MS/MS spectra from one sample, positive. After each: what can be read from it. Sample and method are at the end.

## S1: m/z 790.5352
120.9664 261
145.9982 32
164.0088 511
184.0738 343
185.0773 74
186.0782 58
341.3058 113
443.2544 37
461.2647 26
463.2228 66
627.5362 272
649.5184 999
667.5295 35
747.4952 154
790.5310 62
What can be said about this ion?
Ion formula probably C43H78NNaO8P+. Likely class: Glycerophospholipids. A better scan would help confirm this. Estimated probability 0.79. Eluted at 1276 s.

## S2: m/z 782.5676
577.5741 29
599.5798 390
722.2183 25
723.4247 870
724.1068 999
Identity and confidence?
Ion formula probably C42H82NNaO8P+. Some main peaks are unassigned, so the spectrum may be mixed. Eluted at 1229 s.

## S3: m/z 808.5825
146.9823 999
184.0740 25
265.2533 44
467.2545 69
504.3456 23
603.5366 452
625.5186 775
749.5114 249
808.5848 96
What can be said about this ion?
Fragment formulas: 749.5114 C41H75NaO8P+, 603.5366 C39H71O4+, 467.2545 C23H41NaO6P+, 146.9823 C2H5NaO4P+. Composition C44H84NNaO8P+; not identified further. Likely class: Glycerophospholipids. Estimated probability 0.95. Eluted at 1244 s.

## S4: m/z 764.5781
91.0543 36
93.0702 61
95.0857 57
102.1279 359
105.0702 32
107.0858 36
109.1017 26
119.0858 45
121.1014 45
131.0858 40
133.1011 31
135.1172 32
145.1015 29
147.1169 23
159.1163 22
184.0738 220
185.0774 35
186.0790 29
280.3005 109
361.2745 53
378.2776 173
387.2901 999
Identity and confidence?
Small ions: 102.1279 C6H16N+, 95.0857 C7H11+, 93.0702 C7H9+. Eluted at 1281 s.

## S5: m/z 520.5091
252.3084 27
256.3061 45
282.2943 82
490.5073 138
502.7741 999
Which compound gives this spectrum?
Likely inorganic or metal-containing ion. Estimated probability 0.80. Eluted at 1256 s.

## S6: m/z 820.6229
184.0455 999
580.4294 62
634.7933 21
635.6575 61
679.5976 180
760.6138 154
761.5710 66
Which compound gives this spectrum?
Ion formula probably C48H87NO7P+. Eluted at 1286 s.

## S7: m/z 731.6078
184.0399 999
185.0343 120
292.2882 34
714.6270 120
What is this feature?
Composition C41H84N2O6P+; not identified further. Eluted at 1230 s.

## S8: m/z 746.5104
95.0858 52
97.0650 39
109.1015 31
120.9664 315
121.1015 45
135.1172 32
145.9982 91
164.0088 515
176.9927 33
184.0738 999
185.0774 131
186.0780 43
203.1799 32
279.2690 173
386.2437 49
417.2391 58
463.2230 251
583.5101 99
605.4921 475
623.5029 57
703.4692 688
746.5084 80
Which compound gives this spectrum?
Main product ions: 703.4692 C39H69NaO7P+, 463.2230 C23H37NaO6P+, 279.2690 C19H35O+, 164.0088 C2H8NNaO4P+. Ion formula probably C41H74NNaO7P+. Likely class: Glycerophospholipids. Estimated probability 0.72. Eluted at 1218 s.

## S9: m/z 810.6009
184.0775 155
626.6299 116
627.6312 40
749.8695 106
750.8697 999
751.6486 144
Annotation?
Ion formula probably C46H85NO8P+. Some main peaks are unassigned, so the spectrum may be mixed. Eluted at 1249 s.

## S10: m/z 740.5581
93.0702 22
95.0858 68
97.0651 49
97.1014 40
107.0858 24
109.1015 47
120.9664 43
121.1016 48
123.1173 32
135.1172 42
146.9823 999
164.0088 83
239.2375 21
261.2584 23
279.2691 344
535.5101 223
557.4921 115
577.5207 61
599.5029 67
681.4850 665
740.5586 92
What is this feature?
Main product ions: 681.4850 C37H71NaO7P+, 535.5101 C35H67O3+, 279.2691 C19H35O+, 164.0088 C2H8NNaO4P+, 146.9823 C2H5NaO4P+, 95.0858 C7H11+. C40H80NNaO7P+; most likely C40H80NO7P as [M+Na]+. No structure assigned. Likely class: Glycerophospholipids. Estimated probability 0.88. Eluted at 1282 s.

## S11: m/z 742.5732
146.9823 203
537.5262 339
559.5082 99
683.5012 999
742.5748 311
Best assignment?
Main product ions: 683.5012 C37H73NaO7P+, 537.5262 C35H69O3+, 146.9823 C2H5NaO4P+. C40H82NNaO7P+; most likely C40H82NO7P as [M+Na]+. No structure assigned. Likely class: Glycerophospholipids. Estimated probability 0.95. Eluted at 1296 s.

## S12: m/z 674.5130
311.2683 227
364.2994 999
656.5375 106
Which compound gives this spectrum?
Ion formula probably C37H73NO7P+. A better scan would help confirm this. Estimated probability 0.78. Eluted at 1217 s.

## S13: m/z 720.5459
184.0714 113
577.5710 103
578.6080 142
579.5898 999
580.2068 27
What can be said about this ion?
Ion formula probably C39H77NO8P+. The selected precursor is its M+2 isotope peak. Eluted at 1269 s.

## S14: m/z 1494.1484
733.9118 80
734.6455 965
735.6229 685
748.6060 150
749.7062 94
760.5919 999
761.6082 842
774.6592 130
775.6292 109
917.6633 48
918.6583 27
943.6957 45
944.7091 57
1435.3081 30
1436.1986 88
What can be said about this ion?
Ion formula probably C80H164N2NaO16P2+. This ion alone may not settle the call. Some main peaks are unassigned, so the spectrum may be mixed. Eluted at 1226 s.

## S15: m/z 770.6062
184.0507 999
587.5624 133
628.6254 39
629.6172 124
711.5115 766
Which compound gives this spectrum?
Ion formula probably C44H85NO7P+. A better scan would help confirm this. Estimated probability 0.72. Eluted at 1255 s.

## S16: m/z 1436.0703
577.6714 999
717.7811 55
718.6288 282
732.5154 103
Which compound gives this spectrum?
Ion formula probably C78H153N2O16P2+. This ion alone may not settle the call. Some main peaks are unassigned, so the spectrum may be mixed. Eluted at 1260 s.

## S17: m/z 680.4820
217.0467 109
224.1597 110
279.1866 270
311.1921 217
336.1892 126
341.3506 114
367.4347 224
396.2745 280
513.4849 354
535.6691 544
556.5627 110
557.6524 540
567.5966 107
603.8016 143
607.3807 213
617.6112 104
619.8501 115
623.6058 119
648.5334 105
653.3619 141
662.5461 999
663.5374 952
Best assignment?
Ion formula probably C42H67NO4P+. This ion alone may not settle the call. Some main peaks are unassigned, so the spectrum may be mixed. Eluted at 1283 s.

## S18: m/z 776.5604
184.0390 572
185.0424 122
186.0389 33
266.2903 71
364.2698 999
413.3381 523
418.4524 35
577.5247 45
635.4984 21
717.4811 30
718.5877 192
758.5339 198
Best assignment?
Ion formula probably C45H79NO7P+. A better scan would help confirm this. Eluted at 1261 s.

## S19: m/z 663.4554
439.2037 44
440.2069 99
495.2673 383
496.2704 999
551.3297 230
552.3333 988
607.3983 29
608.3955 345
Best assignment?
Peaks explained: 551.3297 C34H48O4P+, 495.2673 C30H40O4P+, 439.2037 C26H32O4P+. [M+H]+ of C42H63O4P, probably Tris(2,4-di-tert-butylphenyl)phosphate, CC(C)(C)c1ccc(OP(=O)(Oc2ccc(C(C)(C)C)cc2C(C)(C)C)Oc2ccc(C(C)(C)C)cc2C(C)(C)C)c(C(C)(C)C)c1. Eluted at 1280 s.

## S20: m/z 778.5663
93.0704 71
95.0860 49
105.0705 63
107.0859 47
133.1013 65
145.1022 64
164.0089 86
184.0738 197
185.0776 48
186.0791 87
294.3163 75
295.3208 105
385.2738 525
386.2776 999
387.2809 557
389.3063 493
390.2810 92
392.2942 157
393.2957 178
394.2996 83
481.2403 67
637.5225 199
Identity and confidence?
Ion formula probably C45H79NO7P+. The selected precursor is its M+2 isotope peak. Estimated probability 0.52. Eluted at 1299 s.

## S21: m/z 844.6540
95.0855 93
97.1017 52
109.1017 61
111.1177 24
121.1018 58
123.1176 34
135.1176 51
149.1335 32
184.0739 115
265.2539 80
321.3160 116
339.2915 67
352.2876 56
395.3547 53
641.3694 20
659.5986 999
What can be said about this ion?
Small ions: 135.1176 C10H15+, 121.1018 C9H13+, 109.1017 C8H13+, 97.1017 C7H13+, 95.0855 C7H11+. Eluted at 1254 s.

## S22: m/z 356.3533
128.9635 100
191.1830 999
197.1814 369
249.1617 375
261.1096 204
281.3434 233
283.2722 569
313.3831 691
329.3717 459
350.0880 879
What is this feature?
Ion formula probably C22H46NO2+. Some main peaks are unassigned, so the spectrum may be mixed. Eluted at 1215 s.

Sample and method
Sample origin: Homo sapiens
Acquired on: LTQ Orbitrap Velos
Study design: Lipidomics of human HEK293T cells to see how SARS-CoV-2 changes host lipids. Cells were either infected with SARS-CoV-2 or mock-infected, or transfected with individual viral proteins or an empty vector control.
Run details: material: cells; strain: HEK293T; time: 48 h
Data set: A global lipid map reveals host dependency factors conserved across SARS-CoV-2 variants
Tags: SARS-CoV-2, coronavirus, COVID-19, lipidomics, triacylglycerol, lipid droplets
